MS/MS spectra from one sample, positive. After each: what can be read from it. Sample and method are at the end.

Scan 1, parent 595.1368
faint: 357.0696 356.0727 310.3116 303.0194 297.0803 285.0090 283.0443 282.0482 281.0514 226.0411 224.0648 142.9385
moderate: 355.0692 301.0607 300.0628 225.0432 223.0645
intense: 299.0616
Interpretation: Likely siloxane background ion. (p = 0.95). Observed at 520 s.

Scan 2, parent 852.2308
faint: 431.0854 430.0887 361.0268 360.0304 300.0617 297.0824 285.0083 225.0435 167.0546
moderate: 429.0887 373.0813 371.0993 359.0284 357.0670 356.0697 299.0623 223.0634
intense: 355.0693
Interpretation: Likely siloxane background ion. (p = 0.95). Observed at 521 s.

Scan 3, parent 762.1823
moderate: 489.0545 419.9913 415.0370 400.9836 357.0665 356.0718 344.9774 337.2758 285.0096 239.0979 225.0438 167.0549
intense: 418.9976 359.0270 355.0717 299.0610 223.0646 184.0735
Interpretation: Likely siloxane background ion. (p = 0.95). Observed at 528 s.

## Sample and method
Organism listed for the study: Chordata
Acquired on: maXis
This injection: health: no disease reported; animal group: birds; method: C18 reverse phase, ESI positive, maXis Impact HD; extract: methanol (100%); material: feces (bile acid extract)
Study: TEST Bile Acids
Accession: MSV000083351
